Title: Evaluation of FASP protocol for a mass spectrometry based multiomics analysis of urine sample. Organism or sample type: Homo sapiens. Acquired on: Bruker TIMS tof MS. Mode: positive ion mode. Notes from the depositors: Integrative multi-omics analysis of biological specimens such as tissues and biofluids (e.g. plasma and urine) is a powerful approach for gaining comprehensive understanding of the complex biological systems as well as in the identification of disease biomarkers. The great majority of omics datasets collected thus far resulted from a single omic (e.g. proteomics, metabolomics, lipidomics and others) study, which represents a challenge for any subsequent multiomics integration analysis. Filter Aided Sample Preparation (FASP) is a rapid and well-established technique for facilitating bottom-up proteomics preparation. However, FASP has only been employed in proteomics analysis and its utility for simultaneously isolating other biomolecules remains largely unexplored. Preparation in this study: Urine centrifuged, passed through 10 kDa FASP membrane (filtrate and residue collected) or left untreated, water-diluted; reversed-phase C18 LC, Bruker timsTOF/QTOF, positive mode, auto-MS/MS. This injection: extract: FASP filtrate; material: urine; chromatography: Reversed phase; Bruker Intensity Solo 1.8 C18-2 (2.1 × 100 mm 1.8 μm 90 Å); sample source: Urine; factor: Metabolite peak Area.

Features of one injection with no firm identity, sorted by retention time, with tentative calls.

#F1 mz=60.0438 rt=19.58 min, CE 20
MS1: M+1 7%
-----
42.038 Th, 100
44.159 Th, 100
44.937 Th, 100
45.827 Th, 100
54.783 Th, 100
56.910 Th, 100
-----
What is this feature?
Ion formula probably C2H6NO+. Much of the strong signal is not assigned to this ion.

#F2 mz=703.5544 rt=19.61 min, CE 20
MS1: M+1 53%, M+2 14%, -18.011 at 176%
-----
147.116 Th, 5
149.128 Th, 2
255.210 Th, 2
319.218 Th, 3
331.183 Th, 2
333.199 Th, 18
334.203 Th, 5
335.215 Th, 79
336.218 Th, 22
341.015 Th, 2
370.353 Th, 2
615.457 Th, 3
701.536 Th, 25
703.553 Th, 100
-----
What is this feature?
C45H76NaO4+; most likely C45H76O4 as [M+Na]+. No structure assigned. A better scan would help confirm this. (p = 0.70).
Assigned peaks: 147.116 C11H15+; 333.199 C18H30NaO4+; 335.215 C18H32NaO4+; 703.553 C45H76NaO4+ (precursor)

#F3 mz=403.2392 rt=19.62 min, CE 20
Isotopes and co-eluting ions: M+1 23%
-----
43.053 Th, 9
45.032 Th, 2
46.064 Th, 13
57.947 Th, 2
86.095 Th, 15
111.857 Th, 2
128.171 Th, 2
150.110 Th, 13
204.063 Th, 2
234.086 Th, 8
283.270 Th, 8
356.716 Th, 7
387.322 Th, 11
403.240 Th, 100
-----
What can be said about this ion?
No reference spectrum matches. No formula scored well. Low-mass fragments fit 150.110 C6H16NO3+, 86.095 C5H12N+, 46.064 C2H8N+, 45.032 C2H5O+, 43.053 C3H7+. Possible markers: 86.095 (leucine or isoleucine immonium).
